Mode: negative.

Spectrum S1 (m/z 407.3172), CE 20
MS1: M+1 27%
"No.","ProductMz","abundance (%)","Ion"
"1","125.019","18",""
"2","174.862","5",""
"3","209.191","4",""
"4","277.239","3",""
"5","295.315","7",""
"6","305.300","4",""
"7","320.283","3",""
"8","323.302","25",""
"9","323.333","7","C22H43O- (C3O3 lost)"
"10","345.321","12",""
"11","348.310","5",""
"12","363.323","100","C24H43O2- (CO2 lost)"
"13","364.337","22",""
"14","365.300","9",""
"15","365.347","5",""
"16","366.320","4",""
"17","400.198","15",""
"18","407.318","86","precursor"
-> Tentative composition C25H43O4-. (p = 0.56). Elutes at 2.5 min.

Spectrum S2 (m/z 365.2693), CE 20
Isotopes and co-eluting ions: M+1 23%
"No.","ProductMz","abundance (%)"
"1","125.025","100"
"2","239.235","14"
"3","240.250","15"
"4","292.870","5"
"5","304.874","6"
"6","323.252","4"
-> Tentative formulas, best first: C22H37O4- (41% of fragment height). Low-mass fragments fit 125.025 C6H5O3-. Elutes at 2.6 min.

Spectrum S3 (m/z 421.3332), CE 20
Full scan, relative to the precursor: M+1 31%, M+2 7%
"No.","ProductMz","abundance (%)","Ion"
"1","225.229","4",""
"2","307.290","7",""
"3","309.309","5",""
"4","319.307","6",""
"5","333.316","5","C23H41O- (C3H4O3 lost)"
"6","337.315","9",""
"7","337.334","4",""
"8","338.321","4",""
"9","357.307","5",""
"10","359.333","7","C25H43O- (CH2O3 lost)"
"11","360.333","4",""
"12","361.321","7",""
"13","377.342","100","C25H45O2- (CO2 lost)"
"14","377.439","10",""
"15","378.346","17",""
"16","379.330","20",""
"17","379.357","6",""
"18","421.329","76","precursor"
-> Tentative composition C26H45O4-. This scan alone may not settle the call. (p = 0.76). Elutes at 2.7 min.

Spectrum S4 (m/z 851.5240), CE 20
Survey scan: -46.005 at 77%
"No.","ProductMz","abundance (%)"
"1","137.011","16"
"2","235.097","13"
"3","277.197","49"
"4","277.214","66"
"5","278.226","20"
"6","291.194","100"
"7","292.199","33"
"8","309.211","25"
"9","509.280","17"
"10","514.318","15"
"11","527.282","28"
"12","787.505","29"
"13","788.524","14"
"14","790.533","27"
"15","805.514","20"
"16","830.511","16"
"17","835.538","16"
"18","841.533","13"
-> Neutral losses: CH2O2 to 805.514, CH2O2 + H2O to 787.505. Elutes at 3.0 min.

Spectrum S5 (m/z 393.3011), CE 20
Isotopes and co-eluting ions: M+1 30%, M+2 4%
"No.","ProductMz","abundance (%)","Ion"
"1","125.025","100","C6H5O3-"
"2","267.277","6",""
"3","277.950","8",""
"4","307.260","4",""
"5","307.304","4",""
"6","308.302","5",""
"7","308.316","7",""
"8","351.286","15",""
"9","351.312","8",""
"10","352.303","9",""
"11","393.299","76","precursor"
-> Tentative composition C24H41O4-. This scan alone may not settle the call. (p = 0.82). Elutes at 3.0 min.

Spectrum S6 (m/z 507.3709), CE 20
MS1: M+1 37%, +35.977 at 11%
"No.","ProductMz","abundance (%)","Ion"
"1","163.039","3",""
"2","164.048","53",""
"3","165.051","3",""
"4","179.073","17",""
"5","224.068","100",""
"6","225.069","9",""
"7","225.085","3",""
"8","239.098","37",""
"9","240.093","7",""
"10","309.281","17","C20H37O2- (C10H14O4 lost)"
"11","327.286","3",""
"12","473.310","5",""
"13","475.344","10","C29H47O5- (CH4O lost)"
"14","489.332","7",""
"15","489.369","24",""
"16","490.360","23",""
"17","490.547","4",""
"18","492.351","4",""
-> Tentative composition C30H51O6-. This scan alone may not settle the call. (p = 0.78). Elutes at 3.1 min.
Possible structures for C30H52O6 [M-H]- (probability): 2alpha,3beta,12alpha,21,24(R),25-Hexahydroxylanost-8-ene, CC(C)(O)C(O)CCC(CO)C1CCC2(C)C3=C(CC(O)C12C)C1(C)CC(O)C(O)C(C)(C)C1CC3 (0.07) | CCCCCCCC(C)CCCCCCCCC(O)CC(=O)OCCCc1cc(O)c(O)c(OC)c1 (in silico) (0.03) | other (0.90)

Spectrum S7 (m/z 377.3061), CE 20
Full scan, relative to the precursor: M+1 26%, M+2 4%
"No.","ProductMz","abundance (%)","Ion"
"1","293.289","3",""
"2","294.290","3",""
"3","307.297","2",""
"4","333.317","100","C23H41O- (CO2 lost)"
"5","334.321","31",""
"6","335.292","23",""
"7","336.298","10",""
"8","377.306","10","precursor"
-> Tentatively 4-hydroxy-6-nonadecylpyran-2-one, CCCCCCCCCCCCCCCCCCCc1cc(O)cc(=O)o1 or a related isomer (C24H42O3, [M-H]-). Likely class: Pyrans. This scan alone may not settle the call. (p = 0.51). Elutes at 3.7 min.
Possible structures for C24H42O3 [M-H]- (probability): 4-hydroxy-6-nonadecylpyran-2-one, CCCCCCCCCCCCCCCCCCCc1cc(O)cc(=O)o1 (0.40) | other (0.60)

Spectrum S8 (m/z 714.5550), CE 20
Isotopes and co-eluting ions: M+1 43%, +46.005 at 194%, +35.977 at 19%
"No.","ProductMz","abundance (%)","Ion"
"1","101.024","37","C4H5O3-"
"2","113.018","8",""
"3","114.084","4",""
"4","119.032","13",""
"5","179.058","12",""
"6","225.223","13","C15H29O-"
"7","226.222","6",""
"8","253.220","5",""
"9","280.263","7","C18H34NO-"
"10","280.286","7",""
"11","534.490","67","C34H64NO3- (C6H12O6 lost)"
"12","535.485","18","C38H63O- (C2H13NO8 lost)"
"13","536.486","4",""
"14","552.506","42",""
"15","552.663","5",""
"16","553.494","23","C38H65O2- (C2H11NO7 lost)"
"17","554.497","4",""
"18","714.554","100","precursor"
-> Ion C40H76NO9-, likely [M-H]- of C40H77NO9; structure open. (p = 0.93). Elutes at 3.9 min.

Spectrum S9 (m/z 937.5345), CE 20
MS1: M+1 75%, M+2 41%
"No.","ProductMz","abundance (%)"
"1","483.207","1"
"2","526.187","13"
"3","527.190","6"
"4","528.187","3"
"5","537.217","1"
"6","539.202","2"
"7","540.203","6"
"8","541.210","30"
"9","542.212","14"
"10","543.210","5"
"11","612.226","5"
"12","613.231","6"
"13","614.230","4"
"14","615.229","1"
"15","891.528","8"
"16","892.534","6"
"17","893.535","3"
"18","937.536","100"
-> Neutral losses: CO2 to 893.535, CH2O2 to 891.528. Elutes at 5.2 min.

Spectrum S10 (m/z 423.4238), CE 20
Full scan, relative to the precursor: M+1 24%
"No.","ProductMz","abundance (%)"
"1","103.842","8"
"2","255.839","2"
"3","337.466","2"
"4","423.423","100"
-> The ion is C28H55O2-. This scan alone may not settle the call. Elutes at 5.8 min.

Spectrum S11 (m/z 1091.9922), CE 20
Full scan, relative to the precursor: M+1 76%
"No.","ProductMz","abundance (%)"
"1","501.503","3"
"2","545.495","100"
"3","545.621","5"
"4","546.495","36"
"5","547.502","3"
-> The ion is C72H131O6-. Another ion of the same compound would help confirm this. Some main peaks are unassigned, so the spectrum may be mixed. Elutes at 6.6 min.

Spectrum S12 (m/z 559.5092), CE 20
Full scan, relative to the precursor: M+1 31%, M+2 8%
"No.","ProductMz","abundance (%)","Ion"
"1","515.523","100","C36H67O- (CO2 lost)"
"2","516.522","44",""
"3","517.510","23",""
"4","518.487","12",""
"5","518.525","14",""
"6","559.508","31","precursor"
-> Tentative composition C37H67O3-. (p = 0.69). Elutes at 6.8 min.

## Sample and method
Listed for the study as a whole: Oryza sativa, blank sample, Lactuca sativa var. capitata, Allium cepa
MS platform: Waters Xevo G2 Q-Tof
This injection: organism: Helianthus annuus; growth med: soil (promix and vermiculite); cultivar: Good smile
Dataset: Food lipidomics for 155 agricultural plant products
